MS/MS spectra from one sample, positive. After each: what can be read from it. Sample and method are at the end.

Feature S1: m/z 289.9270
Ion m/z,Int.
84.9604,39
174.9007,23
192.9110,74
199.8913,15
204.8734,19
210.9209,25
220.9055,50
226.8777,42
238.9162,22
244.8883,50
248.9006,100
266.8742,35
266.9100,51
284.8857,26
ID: Likely inorganic or metal-containing ion. (p = 0.80). Retention time: 789 s.

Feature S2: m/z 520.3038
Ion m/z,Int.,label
79.0548,29,C6H7+
95.0860,27,C7H11+
107.0859,27,C8H11+
109.1016,38,C8H13+
157.0862,52,C8H13O3+
177.0912,35,C11H13O2+
183.1019,100,C10H15O3+
209.1171,56,C12H17O3+
227.1275,66,
267.1586,27,
399.2530,37,C19H40ClO6+ loss of C7H7NO
417.2632,48,
435.2299,43,C25H36ClO4+ loss of CH11NO3
453.2405,100,C25H38ClO5+ loss of CH9NO2
ID: Tentative composition C26H47ClNO7+. (p = 0.74). Retention time: 652 s.

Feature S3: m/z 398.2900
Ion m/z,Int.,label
81.0704,57,C6H9+
107.0859,70,C8H11+
119.0858,65,C9H11+
121.1014,55,C9H13+
131.0857,56,C10H11+
183.1168,59,C14H15+
271.1695,77,
299.1643,62,
303.1957,58,C19H27O3+ loss of C3H13NO2
317.1749,58,
331.1905,94,
349.1639,66,
349.2011,100,
363.2162,55,
ID: Likely formula C22H36O5 ([M+NH4]+, ion C22H40NO5+). (p = 0.92). Retention time: 593 s.

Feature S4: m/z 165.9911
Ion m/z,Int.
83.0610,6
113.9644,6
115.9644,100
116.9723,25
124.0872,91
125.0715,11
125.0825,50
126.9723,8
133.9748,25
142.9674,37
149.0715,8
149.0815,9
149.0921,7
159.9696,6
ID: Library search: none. No confident formula. Retention time: 786 s.

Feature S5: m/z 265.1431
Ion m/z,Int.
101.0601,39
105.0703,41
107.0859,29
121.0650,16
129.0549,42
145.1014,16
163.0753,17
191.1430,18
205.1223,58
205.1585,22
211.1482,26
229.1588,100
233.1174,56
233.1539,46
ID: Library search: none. No confident formula. Neutral losses: CH4O to 233.1174, C2H4O2 to 205.1223, C2H2O3 to 191.1430. By mass alone: 129.0549 C6H9O3+, 121.0650 C8H9O+, 107.0859 C8H11+, 105.0703 C8H9+, 101.0601 C5H9O2+. Retention time: 606 s.

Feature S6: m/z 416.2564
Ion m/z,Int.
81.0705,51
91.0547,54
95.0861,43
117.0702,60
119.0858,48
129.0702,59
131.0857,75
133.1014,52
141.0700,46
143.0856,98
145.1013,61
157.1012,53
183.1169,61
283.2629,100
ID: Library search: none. No confident formula. By mass alone: 157.1012 C12H13+, 143.0856 C11H11+, 141.0700 C11H9+, 133.1014 C10H13+, 131.0857 C10H11+, 129.0702 C10H9+, 119.0858 C9H11+, 117.0702 C9H9+, 95.0861 C7H11+, 91.0547 C7H7+, 81.0705 C6H9+. Often a marker: 91.0547 (benzyl or tropylium); isomers are possible. Retention time: 634 s.

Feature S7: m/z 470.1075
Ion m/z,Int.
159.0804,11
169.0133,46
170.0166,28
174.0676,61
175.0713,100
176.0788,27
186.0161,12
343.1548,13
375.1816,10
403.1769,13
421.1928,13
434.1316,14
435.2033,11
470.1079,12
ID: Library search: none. No confident formula. Neutral losses: HCl to 434.1316. Retention time: 488 s.

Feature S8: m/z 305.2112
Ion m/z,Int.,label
81.0705,28,C6H9+
95.0860,25,C7H11+
107.0859,23,C8H11+ loss of C11H18O3
119.0859,22,C9H11+ loss of C10H18O3
135.0806,24,C9H11O+ loss of C10H18O2
137.0599,96,C8H9O2+ loss of C11H20O
157.1013,23,C12H13+ loss of C7H16O3
161.0960,25,C11H13O+ loss of C8H16O2
175.1120,24,C12H15O+ loss of C7H14O2
203.1433,71,C14H19O+ loss of C5H10O2
227.1794,23,C17H23+ loss of C2H6O3
245.1899,81,C17H25O+ loss of C2H4O2
273.1848,100,
305.2121,71,C19H29O3+ (precursor)
ID: Ion formula C19H29O3+; adduct and structure open. (p = 1.00). Retention time: 628 s.

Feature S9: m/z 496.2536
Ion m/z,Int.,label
93.0706,85,C7H9+
95.0495,77,C6H7O+
95.0862,72,C7H11+
107.0859,76,C8H11+
109.0653,73,C7H9O+
119.0858,76,C9H11+
121.0651,72,C8H9O+
173.0962,71,C12H13O+
355.1545,64,
369.1720,79,C22H25O5+ loss of C3H13NO4
401.1983,68,C23H29O6+ loss of C2H9NO3
429.1867,89,
447.2069,100,
478.3339,80,
ID: Ion formula C25H38NO9+; adduct and structure open. (p = 1.00). Retention time: 540 s.

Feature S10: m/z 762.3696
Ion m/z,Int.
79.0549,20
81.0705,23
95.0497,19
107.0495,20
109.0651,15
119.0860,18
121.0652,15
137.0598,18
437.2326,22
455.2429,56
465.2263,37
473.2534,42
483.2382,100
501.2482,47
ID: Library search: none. No confident formula. By mass alone: 121.0652 C8H9O+, 119.0860 C9H11+, 109.0651 C7H9O+, 107.0495 C7H7O+, 95.0497 C6H7O+, 81.0705 C6H9+, 79.0549 C6H7+. Retention time: 583 s.

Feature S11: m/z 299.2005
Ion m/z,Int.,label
81.0705,22,C6H9+
93.0704,19,C7H9+
95.0860,27,C7H11+
107.0860,18,C8H11+ loss of C12H16O2
119.0858,22,C9H11+ loss of C11H16O2
131.0856,19,C10H11+ loss of C10H16O2
133.1013,21,C10H13+ loss of C10H14O2
137.0962,33,C9H13O+ loss of C11H14O
145.1011,19,
183.1169,23,C14H15+ loss of C6H12O2
239.1435,24,C17H19O+ loss of C3H8O
249.1850,66,C16H25O2+ loss of C4H2
267.1957,100,
299.2007,63,C20H27O2+ (precursor)
ID: Ion formula C20H27O2+; adduct and structure open. (p = 1.00). Retention time: 610 s.

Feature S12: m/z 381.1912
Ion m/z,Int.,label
105.0705,36,C8H9+
201.0909,36,C13H13O2+ loss of C7H16O5
215.1076,38,C14H15O2+ loss of C6H14O5
229.1225,48,C15H17O2+ loss of C5H12O5
243.1382,47,C16H19O2+ loss of C4H10O5
247.1329,39,C15H19O3+ loss of C5H10O4
257.1176,72,
271.1333,49,C17H19O3+ loss of C3H10O4
275.1281,100,C16H19O4+ loss of C4H10O3
289.1438,49,C17H21O4+ loss of C3H8O3
303.1597,38,C18H23O4+ loss of C2H6O3
317.1387,52,C18H21O5+ loss of C2H8O2
331.1539,41,C19H23O5+ loss of CH6O2
349.1650,44,C19H25O6+ loss of CH4O
ID: Likely formula C20H28O7 ([M+H]+, ion C20H29O7+). (p = 0.87). Retention time: 531 s.

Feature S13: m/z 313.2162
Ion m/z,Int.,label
81.0705,78,C6H9+
95.0862,59,C7H11+
107.0860,63,C8H11+
119.0859,70,C9H11+ loss of C12H18O2
133.1013,79,C10H13+ loss of C11H16O2
143.0855,60,C11H11+ loss of C10H18O2
149.0600,61,C9H9O2+ loss of C12H20
157.1013,66,C12H13+ loss of C9H16O2
239.1434,100,C17H19O+ loss of C4H10O
253.1218,53,
253.1596,75,C18H21O+ loss of C3H8O
268.2639,68,
295.1698,60,
313.2170,79,C21H29O2+ (precursor)
ID: [M+H]+ of C21H28O2; probably dydrogesterone, CC(=O)C1CCC2C3C=CC4=CC(=O)CCC4(C)C3CCC12C or a near isomer. (p = 0.80). Retention time: 588 s.
Structure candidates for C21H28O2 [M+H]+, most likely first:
- dydrogesterone, CC(=O)C1CCC2C3C=CC4=CC(=O)CCC4(C)C3CCC12C 0.45
- CC(=O)C=C(C)C=CC=C(C)C=CC1=C(C)C(=O)CCC1(C)C 0.07
- CC(C=CC=C(C)C=CC1=C(C)C(=O)C(C)CC1(C)C)=CC=O (in silico) 0.06
- CC(C=CC=C(C)C=CC1=C(C)C(C=O)CCC1(C)C)=CC=O (in silico) 0.03
- something else 0.39

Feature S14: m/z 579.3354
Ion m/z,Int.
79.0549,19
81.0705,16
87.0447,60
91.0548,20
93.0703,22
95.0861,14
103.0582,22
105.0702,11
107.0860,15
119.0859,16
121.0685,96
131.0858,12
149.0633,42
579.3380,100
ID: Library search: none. Formula candidates: C32H51O7S+ (score 0.81, explains 100%). If C32H51O7S+: fragment formulas: 149.0633 C6H13O2S+, 131.0858 C10H11+, 121.0685 C5H13OS+, 119.0859 C9H11+, 107.0860 C8H11+, 105.0702 C8H9+, 103.0582 C5H11S+, 95.0861 C7H11+, 93.0703 C7H9+, 91.0548 C7H7+, 87.0447 C4H7O2+, 81.0705 C6H9+, 79.0549 C6H7+. Retention time: 600 s.

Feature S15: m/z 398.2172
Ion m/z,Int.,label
159.1167,46,C12H15+
229.1225,45,
243.1378,51,
271.1330,60,C17H19O3+ loss of C3H13NO4
285.1487,42,C18H21O3+ loss of C2H11NO4
289.1437,70,C17H21O4+ loss of C3H11NO3
299.1284,41,C18H19O4+ loss of C2H13NO3
303.1591,69,C18H23O4+ loss of C2H9NO3
317.1386,56,C18H21O5+ loss of C2H11NO2
321.1702,53,C18H25O5+ loss of C2H7NO2
331.1540,65,C19H23O5+ loss of CH9NO2
349.1644,100,
363.1801,57,
381.1912,46,C20H29O7+ loss of NH3
ID: Likely formula C20H28O7 ([M+NH4]+, ion C20H32NO7+). (p = 0.97). Retention time: 541 s.

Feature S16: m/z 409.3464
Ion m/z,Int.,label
79.0548,2,C6H7+
81.0705,16,C6H9+
83.0862,15,C6H11+
93.0704,1,C7H9+
97.1016,2,C7H13+
107.0494,3,C7H7O+
107.0859,1,C8H11+
109.1013,1,C8H13+
147.1167,2,C11H15+
157.1010,2,C12H13+
271.2055,1,
315.0471,1,
315.0917,2,
409.3466,100,C29H45O+ (precursor)
ID: Tentatively CCC(C=CC(C)C1CCC2C3C(=O)C=C4C=CCCC4(C)C3CCC12C)C(C)C or a related isomer (C29H44O, [M+H]+). Likely class: Steroids and steroid derivatives. (p = 0.52). Retention time: 741 s.
Structure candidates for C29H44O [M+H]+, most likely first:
- CCC(C=CC(C)C1CCC2C3C(=O)C=C4C=CCCC4(C)C3CCC12C)C(C)C 0.43
- CCC(C=CC(C)C1CCC2C3CC(=O)C4=CC=CCC4(C)C3CCC12C)C(C)C 0.16
- something else 0.41

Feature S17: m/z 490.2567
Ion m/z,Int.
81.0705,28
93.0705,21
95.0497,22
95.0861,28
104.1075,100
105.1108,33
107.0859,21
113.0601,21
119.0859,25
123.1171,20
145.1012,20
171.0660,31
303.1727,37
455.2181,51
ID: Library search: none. No confident formula. By mass alone: 171.0660 C8H11O4+, 123.1171 C9H15+, 119.0859 C9H11+, 113.0601 C6H9O2+, 107.0859 C8H11+, 104.1075 C5H14NO+, 95.0861 C7H11+, 95.0497 C6H7O+, 93.0705 C7H9+, 81.0705 C6H9+. Often a marker: 104.1075 (choline); isomers are possible. Retention time: 591 s.

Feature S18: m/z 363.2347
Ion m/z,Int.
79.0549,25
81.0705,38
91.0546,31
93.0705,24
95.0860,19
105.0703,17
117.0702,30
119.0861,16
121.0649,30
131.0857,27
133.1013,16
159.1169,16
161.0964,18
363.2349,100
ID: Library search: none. Formula candidates: C22H35O2S+ (score 0.83, explains 100%). If C22H35O2S+: main product ions: 161.0964 C11H13O+, 159.1169 C12H15+, 133.1013 C10H13+, 131.0857 C10H11+, 121.0649 C8H9O+, 119.0861 C9H11+, 117.0702 C9H9+, 105.0703 C8H9+, 95.0860 C7H11+, 93.0705 C7H9+, 91.0546 C7H7+, 81.0705 C6H9+, 79.0549 C6H7+. Retention time: 672 s.

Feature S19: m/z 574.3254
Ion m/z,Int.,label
81.0705,12,C6H9+
83.0862,9,C6H11+
85.1017,10,C6H13+
86.0970,5,
95.0861,20,C7H11+
97.1017,6,C7H13+
104.1075,100,
109.1017,13,C8H13+
123.1171,7,C9H15+
132.1021,26,
239.2371,21,C16H31O+
257.2480,5,C16H33O2+
313.2738,100,C19H37O3+
331.2846,7,C19H39O4+
ID: Tentative composition C25H52NO11S+. Likely class: Glycerolipids. A better scan would help confirm this. (p = 0.86). Retention time: 626 s.

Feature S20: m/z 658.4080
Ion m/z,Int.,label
81.0704,13,C6H9+
93.0705,10,C7H9+
95.0862,15,C7H11+
107.0858,14,C8H11+
109.1018,12,C8H13+
147.1173,12,C11H15+
156.1023,33,C8H14NO2+
266.2103,15,
294.2072,20,C17H28NO3+
524.4125,21,
542.4199,47,
560.4313,88,C34H58NO5+ loss of H3PO4
640.3979,20,C34H59NO8P+ loss of H2O
658.4085,100,C34H61NO9P+ (precursor)
ID: Tentative composition C34H61NO9P+. (p = 0.56). Retention time: 644 s.

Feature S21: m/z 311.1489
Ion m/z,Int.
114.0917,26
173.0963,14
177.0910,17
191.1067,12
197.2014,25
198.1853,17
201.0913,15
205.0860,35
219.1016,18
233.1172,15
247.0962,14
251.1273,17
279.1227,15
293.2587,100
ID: Tentative composition C16H23O6+. Retention time: 469 s.

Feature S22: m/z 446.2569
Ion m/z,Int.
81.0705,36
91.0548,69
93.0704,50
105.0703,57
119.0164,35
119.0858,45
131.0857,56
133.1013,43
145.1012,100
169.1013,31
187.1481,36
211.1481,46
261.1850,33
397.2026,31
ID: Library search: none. Formula candidates: C22H40NO6S+ (score 0.80, explains 96%). If C22H40NO6S+: peaks explained: 261.1850 C17H25O2+, 211.1481 C16H19+, 187.1481 C14H19+, 169.1013 C13H13+, 133.1013 C10H13+, 131.0857 C10H11+, 119.0858 C9H11+, 119.0164 C4H7O2S+, 105.0703 C8H9+, 93.0704 C7H9+, 91.0548 C7H7+, 81.0705 C6H9+. Retention time: 620 s.

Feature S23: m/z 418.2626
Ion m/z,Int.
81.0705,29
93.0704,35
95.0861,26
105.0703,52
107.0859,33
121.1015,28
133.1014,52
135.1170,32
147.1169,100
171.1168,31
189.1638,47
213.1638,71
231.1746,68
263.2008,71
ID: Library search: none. Formula candidates: C21H40NO5S+ (score 0.58, explains 93%). If right, neutral C21H39NO5S, [M+H]+. If C21H40NO5S+: main product ions: 263.2008 C17H27O2+, 213.1638 C16H21+, 189.1638 C14H21+, 171.1168 C13H15+, 147.1169 C11H15+, 135.1170 C10H15+, 133.1014 C10H13+, 121.1015 C9H13+, 107.0859 C8H11+, 105.0703 C8H9+, 95.0861 C7H11+, 93.0704 C7H9+, 81.0705 C6H9+. Retention time: 648 s.

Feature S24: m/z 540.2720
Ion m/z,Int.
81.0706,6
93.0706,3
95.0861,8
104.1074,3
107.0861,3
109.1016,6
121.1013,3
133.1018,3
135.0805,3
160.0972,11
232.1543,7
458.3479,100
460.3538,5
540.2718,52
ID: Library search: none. No confident formula. By mass alone: 160.0972 C7H14NO3+, 109.1016 C8H13+, 95.0861 C7H11+, 81.0706 C6H9+. Retention time: 634 s.

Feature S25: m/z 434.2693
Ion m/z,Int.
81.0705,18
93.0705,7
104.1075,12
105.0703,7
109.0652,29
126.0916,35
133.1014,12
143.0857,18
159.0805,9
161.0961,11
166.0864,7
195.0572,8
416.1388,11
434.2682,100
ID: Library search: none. No confident formula. By mass alone: 143.0857 C11H11+, 133.1014 C10H13+, 126.0916 C7H12NO+, 109.0652 C7H9O+, 105.0703 C8H9+, 104.1075 C5H14NO+, 93.0705 C7H9+, 81.0705 C6H9+. Often a marker: 104.1075 (choline); isomers are possible. Retention time: 553 s.

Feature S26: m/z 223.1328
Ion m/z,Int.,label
93.0704,6,C7H9+ loss of C6H10O3
107.0859,14,C8H11+ loss of C5H8O3
119.0857,5,C9H11+ loss of C4H8O3
121.0651,4,C8H9O+ loss of C5H10O2
121.1014,18,C9H13+ loss of C4H6O3
135.0807,6,C9H11O+ loss of C4H8O2
135.1170,52,C10H15+ loss of C3H4O3
145.1013,19,
149.0962,11,C10H13O+ loss of C3H6O2
163.0756,5,C10H11O2+ loss of C3H8O
163.1118,87,C11H15O+ loss of C2H4O2
177.1274,4,C12H17O+ loss of CH2O2
191.1067,100,C12H15O2+ loss of CH4O
223.1320,11,C13H19O3+ (precursor)
ID: Ion formula C13H19O3+; adduct and structure open. A better scan would help confirm this. (p = 0.98). Retention time: 507 s.

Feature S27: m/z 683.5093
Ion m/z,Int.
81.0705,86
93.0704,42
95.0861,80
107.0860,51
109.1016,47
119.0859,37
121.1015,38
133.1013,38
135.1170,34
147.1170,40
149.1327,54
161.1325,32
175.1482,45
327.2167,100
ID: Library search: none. Formula candidates: C39H71O9+ (score 0.88, explains 96%). If right, neutral C39H70O9, [M+H]+. If C39H71O9+: fragment formulas: 327.2167 C18H31O5+, 175.1482 C13H19+, 161.1325 C12H17+, 149.1327 C11H17+, 147.1170 C11H15+, 135.1170 C10H15+, 133.1013 C10H13+, 121.1015 C9H13+, 119.0859 C9H11+, 109.1016 C8H13+, 107.0860 C8H11+, 95.0861 C7H11+, 93.0704 C7H9+, 81.0705 C6H9+. Retention time: 651 s.

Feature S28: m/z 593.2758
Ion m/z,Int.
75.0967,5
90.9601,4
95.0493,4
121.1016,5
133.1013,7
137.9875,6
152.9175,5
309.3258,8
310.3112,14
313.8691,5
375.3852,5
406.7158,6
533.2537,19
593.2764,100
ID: Tentative composition C35H37N4O5+. This ion alone may not settle the call. Retention time: 675 s.

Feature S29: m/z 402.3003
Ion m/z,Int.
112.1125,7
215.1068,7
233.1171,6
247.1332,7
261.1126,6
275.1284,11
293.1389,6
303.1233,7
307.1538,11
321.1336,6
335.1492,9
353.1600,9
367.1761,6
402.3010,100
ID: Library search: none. No confident formula. By mass alone: 112.1125 C7H14N+. Retention time: 474 s.

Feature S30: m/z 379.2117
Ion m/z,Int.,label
157.1013,72,C12H13+
171.1169,66,C13H15+
213.1273,66,C15H17O+ loss of C6H14O5
227.1069,86,
241.1223,84,
259.1334,75,C16H19O3+ loss of C5H12O3
273.1491,67,C17H21O3+ loss of C4H10O3
287.1281,100,
301.1435,82,C18H21O4+ loss of C3H10O2
301.1798,70,C19H25O3+ loss of C2H6O3
319.1541,69,C18H23O5+ loss of C3H8O
329.1381,65,
329.1753,74,C20H25O4+ loss of CH6O2
347.1493,78,
ID: Tentative composition C21H31O6+. (p = 0.65). Retention time: 516 s.

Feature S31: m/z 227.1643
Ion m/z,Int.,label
81.0706,22,C6H9+ loss of C7H14O3
83.0863,18,C6H11+ loss of C7H12O3
93.0704,24,C7H9+ loss of C6H14O3
95.0861,29,C7H11+ loss of C6H12O3
107.0859,30,C8H11+ loss of C5H12O3
121.1015,36,C9H13+ loss of C4H10O3
131.0858,27,C10H11+ loss of C3H12O3
135.1168,18,C10H15+ loss of C3H8O3
139.0755,79,C8H11O2+ loss of C5H12O
147.0806,24,C10H11O+ loss of C3H12O2
149.1328,25,C11H17+ loss of C2H6O3
153.0910,18,C9H13O2+ loss of C4H10O
209.1532,100,
227.1649,52,C13H23O3+ (precursor)
ID: Likely formula C13H22O3 ([M+H]+, ion C13H23O3+). (p = 0.89). Retention time: 585 s.

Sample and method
Source given for the study: environmental samples
MS platform: Q Exactive
Preparation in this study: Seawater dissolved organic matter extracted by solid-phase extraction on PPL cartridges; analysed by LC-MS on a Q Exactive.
Extract: solid-phase extraction, PPL cartridge
Setting: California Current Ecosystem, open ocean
Material: seawater dissolved organic matter
Dataset: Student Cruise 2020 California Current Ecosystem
